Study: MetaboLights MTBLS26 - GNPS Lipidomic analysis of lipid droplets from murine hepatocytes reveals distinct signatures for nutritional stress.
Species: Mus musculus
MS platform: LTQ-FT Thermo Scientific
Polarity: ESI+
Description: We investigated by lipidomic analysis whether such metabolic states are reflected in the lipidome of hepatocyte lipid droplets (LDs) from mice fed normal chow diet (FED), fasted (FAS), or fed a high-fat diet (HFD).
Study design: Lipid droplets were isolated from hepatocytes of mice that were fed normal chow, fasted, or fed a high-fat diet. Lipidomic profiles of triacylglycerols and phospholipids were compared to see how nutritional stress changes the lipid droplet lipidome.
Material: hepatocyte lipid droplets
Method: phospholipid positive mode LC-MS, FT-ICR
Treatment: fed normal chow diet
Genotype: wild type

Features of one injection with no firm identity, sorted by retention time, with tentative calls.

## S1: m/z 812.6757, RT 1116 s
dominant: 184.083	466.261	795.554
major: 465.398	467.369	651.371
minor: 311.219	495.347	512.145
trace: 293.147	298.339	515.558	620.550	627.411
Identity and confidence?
Ion formula probably C51H90NO6+. Some main peaks are unassigned, so the spectrum may be mixed.

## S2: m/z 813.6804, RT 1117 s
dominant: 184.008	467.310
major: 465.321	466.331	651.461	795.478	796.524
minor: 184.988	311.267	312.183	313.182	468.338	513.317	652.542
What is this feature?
Ion formula probably C51H90NO6+. The selected precursor is its M+1 isotope peak.

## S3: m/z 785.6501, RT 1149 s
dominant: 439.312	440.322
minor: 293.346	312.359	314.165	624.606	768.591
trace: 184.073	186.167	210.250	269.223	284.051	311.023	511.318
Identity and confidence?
Ion formula probably C45H90N2O6P+.

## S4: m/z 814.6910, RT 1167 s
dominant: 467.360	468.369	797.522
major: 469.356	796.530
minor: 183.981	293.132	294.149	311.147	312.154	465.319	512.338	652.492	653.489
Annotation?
Ion formula probably C51H92NO6+. (p = 0.57).
Annotated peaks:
  m/z 294.149 C19H20NO2+
  m/z 311.147 C16H23O6+
  m/z 465.319 C27H45O6+
  m/z 468.369 C27H50NO5+

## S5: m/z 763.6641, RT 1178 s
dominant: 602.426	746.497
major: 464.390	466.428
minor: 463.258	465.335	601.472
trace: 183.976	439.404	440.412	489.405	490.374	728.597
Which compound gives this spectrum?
Ion formula probably C47H88NO6+. The selected precursor is its M+1 isotope peak.

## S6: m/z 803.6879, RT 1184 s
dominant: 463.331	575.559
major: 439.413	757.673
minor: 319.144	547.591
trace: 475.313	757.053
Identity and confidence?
Ion formula probably C49H91N2O6+. Another ion of the same compound would help confirm this. (p = 0.57).
Annotated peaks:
  m/z 439.413 C28H55O3+
  m/z 547.591 C37H75N2+

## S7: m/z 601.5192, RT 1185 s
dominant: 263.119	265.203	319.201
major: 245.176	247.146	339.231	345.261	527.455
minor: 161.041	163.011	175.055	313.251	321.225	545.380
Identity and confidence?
Ion formula probably C39H69O4+. Some main peaks are unassigned, so the spectrum may be mixed.

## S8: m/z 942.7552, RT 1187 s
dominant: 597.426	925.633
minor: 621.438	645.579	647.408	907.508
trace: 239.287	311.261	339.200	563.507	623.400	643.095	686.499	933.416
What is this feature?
Ion formula probably C61H100NO6+.
Annotated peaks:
  m/z 563.507 C36H67O4+
  m/z 597.426 C41H57O3+
  m/z 645.579 C42H77O4+

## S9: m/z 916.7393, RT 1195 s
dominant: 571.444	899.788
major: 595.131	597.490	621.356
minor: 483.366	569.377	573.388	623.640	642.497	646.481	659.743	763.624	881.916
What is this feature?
Ion formula probably C59H98NO6+. Some main peaks are unassigned, so the spectrum may be mixed.

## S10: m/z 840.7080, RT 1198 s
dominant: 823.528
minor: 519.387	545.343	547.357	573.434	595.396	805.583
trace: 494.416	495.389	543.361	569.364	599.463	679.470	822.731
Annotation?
Ion formula probably C53H94NO6+. Some main peaks are unassigned, so the spectrum may be mixed.

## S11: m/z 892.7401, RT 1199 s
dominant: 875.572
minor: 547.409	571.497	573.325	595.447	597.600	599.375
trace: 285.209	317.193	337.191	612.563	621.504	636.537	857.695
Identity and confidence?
Ion formula probably C57H98NO6+. Some main peaks are unassigned, so the spectrum may be mixed.

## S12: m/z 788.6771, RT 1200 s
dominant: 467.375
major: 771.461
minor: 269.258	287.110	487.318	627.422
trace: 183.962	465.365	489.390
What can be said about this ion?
Ion formula probably C49H90NO6+. This scan alone may not settle the call. Some main peaks are unassigned, so the spectrum may be mixed.

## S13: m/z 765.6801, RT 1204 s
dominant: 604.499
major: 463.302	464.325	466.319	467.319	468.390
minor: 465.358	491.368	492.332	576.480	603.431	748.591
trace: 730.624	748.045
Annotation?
Ion formula probably C47H90NO6+. The selected precursor is its M+1 isotope peak.

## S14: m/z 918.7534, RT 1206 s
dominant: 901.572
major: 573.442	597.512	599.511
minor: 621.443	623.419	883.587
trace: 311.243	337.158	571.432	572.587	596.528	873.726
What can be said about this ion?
Ion formula probably C59H100NO6+. Class: Glycerolipids. (p = 0.78).
Annotated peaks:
  m/z 337.158 C25H21O+
  m/z 571.432 C36H59O5+
  m/z 596.528 C36H70NO5+
  m/z 597.512 C36H69O6+
  m/z 873.726 C58H97O5+ loss of CH3NO

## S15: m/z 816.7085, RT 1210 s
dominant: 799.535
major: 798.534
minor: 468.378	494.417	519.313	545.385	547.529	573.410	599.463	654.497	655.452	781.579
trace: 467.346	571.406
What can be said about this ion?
Ion formula probably C51H94NO6+. Some main peaks are unassigned, so the spectrum may be mixed.

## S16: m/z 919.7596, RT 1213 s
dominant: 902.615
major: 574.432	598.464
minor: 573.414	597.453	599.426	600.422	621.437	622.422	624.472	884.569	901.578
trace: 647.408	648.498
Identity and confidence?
Ion formula probably C59H100NO6+. The selected precursor is its M+1 isotope peak. (p = 0.70)

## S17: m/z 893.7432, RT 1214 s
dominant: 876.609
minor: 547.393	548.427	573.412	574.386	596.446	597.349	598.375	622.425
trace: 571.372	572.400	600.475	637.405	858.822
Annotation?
Ion formula probably C57H98NO6+. The selected precursor is its M+1 isotope peak.

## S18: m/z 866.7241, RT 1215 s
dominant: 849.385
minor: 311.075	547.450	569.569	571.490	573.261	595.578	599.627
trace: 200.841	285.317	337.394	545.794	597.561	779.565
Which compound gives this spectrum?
Ion formula probably C55H96NO6+. Some main peaks are unassigned, so the spectrum may be mixed.

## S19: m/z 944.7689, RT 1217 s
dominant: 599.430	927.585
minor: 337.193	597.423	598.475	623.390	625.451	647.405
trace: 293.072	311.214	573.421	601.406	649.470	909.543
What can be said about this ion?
Ion formula probably C61H102NO6+. This scan alone may not settle the call. Some main peaks are unassigned, so the spectrum may be mixed.

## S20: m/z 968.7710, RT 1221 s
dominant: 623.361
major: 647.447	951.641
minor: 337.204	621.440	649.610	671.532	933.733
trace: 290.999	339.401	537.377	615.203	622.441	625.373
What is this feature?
Ion formula probably C63H102NO6+. Some main peaks are unassigned, so the spectrum may be mixed.

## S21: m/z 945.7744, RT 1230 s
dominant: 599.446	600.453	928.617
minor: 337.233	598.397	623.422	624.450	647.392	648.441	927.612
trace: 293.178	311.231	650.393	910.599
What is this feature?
Ion formula probably C61H102NO6+.

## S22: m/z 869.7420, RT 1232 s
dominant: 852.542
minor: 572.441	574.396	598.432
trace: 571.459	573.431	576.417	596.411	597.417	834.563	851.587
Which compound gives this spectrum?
Ion formula probably C55H98NO6+. The selected precursor is its M+1 isotope peak.

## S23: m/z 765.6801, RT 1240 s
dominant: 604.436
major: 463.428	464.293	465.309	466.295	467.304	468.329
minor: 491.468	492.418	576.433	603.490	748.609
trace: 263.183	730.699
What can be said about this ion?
Ion formula probably C47H90NO6+. The selected precursor is its M+1 isotope peak.

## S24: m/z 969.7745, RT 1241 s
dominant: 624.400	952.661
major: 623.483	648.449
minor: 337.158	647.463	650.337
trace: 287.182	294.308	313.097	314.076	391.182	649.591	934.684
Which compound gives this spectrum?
Ion formula probably C63H102NO6+. The selected precursor is its M+1 isotope peak.

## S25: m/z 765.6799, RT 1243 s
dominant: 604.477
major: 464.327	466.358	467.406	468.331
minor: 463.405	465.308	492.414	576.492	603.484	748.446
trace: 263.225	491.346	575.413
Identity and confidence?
Ion formula probably C47H90NO6+. The selected precursor is its M+1 isotope peak.

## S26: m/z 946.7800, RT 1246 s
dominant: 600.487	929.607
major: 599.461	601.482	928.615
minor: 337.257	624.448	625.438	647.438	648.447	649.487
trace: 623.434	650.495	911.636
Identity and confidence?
Ion formula probably C61H102NO6+.

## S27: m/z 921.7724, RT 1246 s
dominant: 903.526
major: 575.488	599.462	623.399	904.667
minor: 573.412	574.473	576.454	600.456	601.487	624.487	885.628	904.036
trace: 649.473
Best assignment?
Ion formula probably C59H102NO6+. The selected precursor is its M+1 isotope peak.

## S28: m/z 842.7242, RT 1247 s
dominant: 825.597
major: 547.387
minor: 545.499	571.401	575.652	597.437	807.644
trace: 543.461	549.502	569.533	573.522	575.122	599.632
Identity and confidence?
Ion formula probably C53H96NO6+. Some main peaks are unassigned, so the spectrum may be mixed.

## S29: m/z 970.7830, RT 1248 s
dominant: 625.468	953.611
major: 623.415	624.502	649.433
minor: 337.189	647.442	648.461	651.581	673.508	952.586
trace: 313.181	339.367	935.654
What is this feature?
Ion formula probably C63H104NO6+. (p = 0.74).
Annotated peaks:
  m/z 313.181 C20H25O3+
  m/z 624.502 C40H66NO4+
  m/z 648.461 C41H62NO5+
